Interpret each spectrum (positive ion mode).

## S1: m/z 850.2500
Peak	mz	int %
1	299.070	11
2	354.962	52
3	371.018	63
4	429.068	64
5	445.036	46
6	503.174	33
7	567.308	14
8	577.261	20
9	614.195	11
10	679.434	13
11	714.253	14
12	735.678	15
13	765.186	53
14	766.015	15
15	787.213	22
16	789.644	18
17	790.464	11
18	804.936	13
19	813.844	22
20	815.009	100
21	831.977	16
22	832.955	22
Reads as siloxane background ion. A better scan would help confirm this. RT = 15.8 min

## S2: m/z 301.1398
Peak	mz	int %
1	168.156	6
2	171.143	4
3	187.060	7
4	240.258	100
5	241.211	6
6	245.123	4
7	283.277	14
Ion formula C16H22NaO4+; adduct and structure open. Another ion of the same compound would help confirm this. RT = 16.0 min

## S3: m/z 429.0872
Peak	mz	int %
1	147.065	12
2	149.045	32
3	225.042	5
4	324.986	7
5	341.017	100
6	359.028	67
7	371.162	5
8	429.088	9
Reads as siloxane background ion. RT = 16.4 min

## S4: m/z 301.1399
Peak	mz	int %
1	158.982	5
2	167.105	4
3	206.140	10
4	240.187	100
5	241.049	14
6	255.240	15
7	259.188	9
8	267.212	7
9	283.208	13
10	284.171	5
Ion formula C16H22NaO4+; adduct and structure open. Another ion of the same compound would help confirm this. RT = 16.7 min

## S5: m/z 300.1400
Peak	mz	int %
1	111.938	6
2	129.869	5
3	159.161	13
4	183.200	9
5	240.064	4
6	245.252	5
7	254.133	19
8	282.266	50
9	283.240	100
Precursor loses CH2O2 to 254.133. RT = 16.7 min

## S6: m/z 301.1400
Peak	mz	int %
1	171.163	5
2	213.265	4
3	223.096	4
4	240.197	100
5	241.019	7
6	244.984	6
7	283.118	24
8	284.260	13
Ion formula C16H22NaO4+; adduct and structure open. Another ion of the same compound would help confirm this. RT = 16.8 min

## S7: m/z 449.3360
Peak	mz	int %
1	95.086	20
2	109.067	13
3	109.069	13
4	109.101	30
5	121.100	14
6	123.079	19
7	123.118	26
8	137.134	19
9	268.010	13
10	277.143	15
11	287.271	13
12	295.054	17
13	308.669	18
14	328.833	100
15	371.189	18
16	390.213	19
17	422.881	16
Low-mass fragments fit 137.134 C10H17+, 123.118 C9H15+, 95.086 C7H11+. RT = 17.2 min

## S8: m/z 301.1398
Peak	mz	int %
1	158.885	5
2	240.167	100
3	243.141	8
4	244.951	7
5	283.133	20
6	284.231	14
Ion formula C16H22NaO4+; adduct and structure open. Another ion of the same compound would help confirm this. RT = 17.5 min

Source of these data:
Acquired on: LTQ Velos ETD
Run type: blank
Method: lipidomics LC-MS/MS positive mode
Project: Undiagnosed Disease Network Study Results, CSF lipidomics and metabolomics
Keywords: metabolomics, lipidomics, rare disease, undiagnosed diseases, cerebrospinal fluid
